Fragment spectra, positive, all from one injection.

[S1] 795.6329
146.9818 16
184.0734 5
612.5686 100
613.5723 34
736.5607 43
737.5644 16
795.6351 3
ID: C44H89N2NaO6P+; most likely C44H89N2O6P as [M+Na]+. No structure assigned. Class: Sphingolipids. Estimated probability 0.78. Observed at 1350 s.
Fragment ions: 795.6351 precursor | 736.5607 C41H80NNaO6P+ (C3H9N lost) | 146.9818 C2H5NaO4P+

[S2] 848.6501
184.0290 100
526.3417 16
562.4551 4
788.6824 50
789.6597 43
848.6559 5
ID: Ion formula probably C50H91NO7P+. This scan alone may not settle the call. Estimated probability 0.79. Observed at 1352 s.
Fragment ions: 848.6559 precursor | 526.3417 C29H51O6P+• | 184.0290 C8H9O3P+•

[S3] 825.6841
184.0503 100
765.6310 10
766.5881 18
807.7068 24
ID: Likely the lipid SM 43:3;O2 (C48H93N2O6P, [M+H]+). This scan alone may not settle the call. Estimated probability 0.85. Observed at 1355 s.

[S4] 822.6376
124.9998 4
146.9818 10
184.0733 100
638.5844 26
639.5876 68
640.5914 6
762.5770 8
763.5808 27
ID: Tentatively the lipid PC O-40:5 (C48H88NO7P, [M+H]+). Estimated probability 0.56. Observed at 1357 s.
Fragment ions: 762.5770 C45H81NO6P+ (C3H8O lost) | 639.5876 C47H75+ | 184.0733 C5H15NO4P+

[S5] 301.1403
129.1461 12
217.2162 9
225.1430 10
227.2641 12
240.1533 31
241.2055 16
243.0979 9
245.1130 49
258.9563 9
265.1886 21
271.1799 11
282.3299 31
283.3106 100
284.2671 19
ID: Ion formula probably C16H22NaO4+. Observed at 1360 s.

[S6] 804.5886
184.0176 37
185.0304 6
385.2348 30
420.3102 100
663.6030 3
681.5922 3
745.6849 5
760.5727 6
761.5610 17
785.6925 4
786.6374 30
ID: Composition C47H83NO7P+; not identified further. Class: Glycerophospholipids. This scan alone may not settle the call. Estimated probability 0.97. Observed at 1360 s.
Fragment ions: 420.3102 C25H42NO4+ | 385.2348 C17H38O7P+

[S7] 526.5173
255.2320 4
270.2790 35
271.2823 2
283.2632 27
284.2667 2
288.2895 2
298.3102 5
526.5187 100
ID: Composition C33H68NO3+; not identified further. This scan alone may not settle the call. Estimated probability 0.97. Observed at 1363 s.
Fragment ions: 526.5187 precursor | 298.3102 C19H40NO+ | 288.2895 C17H38NO2+ | 283.2632 C18H35O2+ | 270.2790 C17H36NO+ | 255.2320 C16H31O2+

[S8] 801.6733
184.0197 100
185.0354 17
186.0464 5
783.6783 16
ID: Ion formula probably C46H92N2O6P+. The selected precursor is its M+2 isotope peak. Observed at 1366 s.

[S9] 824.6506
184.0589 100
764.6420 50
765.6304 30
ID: Ion formula probably C48H91NO7P+. This scan alone may not settle the call. Observed at 1374 s.

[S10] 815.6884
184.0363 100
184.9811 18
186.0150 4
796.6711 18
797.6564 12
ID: Tentatively the lipid SM 42:2;O2 (C47H93N2O6P, [M+H]+). The selected precursor is its M+2 isotope peak. Estimated probability 0.70. Observed at 1376 s.

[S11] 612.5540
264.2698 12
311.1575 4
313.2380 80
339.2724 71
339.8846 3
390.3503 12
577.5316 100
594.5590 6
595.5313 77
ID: Ion formula probably C37H74NO5+. Observed at 1387 s.

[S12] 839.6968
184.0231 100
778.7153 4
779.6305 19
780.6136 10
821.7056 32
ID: Ion formula probably C49H96N2O6P+. This scan alone may not settle the call. Observed at 1388 s.

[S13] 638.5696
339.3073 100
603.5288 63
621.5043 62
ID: Ion formula probably C39H76NO5+. Observed at 1391 s.

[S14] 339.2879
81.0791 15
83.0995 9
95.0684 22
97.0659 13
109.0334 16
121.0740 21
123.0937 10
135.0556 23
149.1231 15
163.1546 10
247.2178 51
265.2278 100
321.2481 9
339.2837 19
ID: Composition C21H39O3+; not identified further. This scan alone may not settle the call. Much of the strong signal is not assigned to this ion. Observed at 1395 s.

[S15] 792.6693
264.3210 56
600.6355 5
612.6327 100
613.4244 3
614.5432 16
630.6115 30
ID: Ion formula probably C48H90NO7+. Observed at 1397 s.

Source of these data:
Organism: Homo sapiens
Study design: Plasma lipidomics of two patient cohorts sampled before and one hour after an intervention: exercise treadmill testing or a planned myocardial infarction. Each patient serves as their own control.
Sample metadata: method: LC-MS positive mode, Orbitrap Velos, CSH column; extract: modified Folch chloroform/methanol; material: plasma
Data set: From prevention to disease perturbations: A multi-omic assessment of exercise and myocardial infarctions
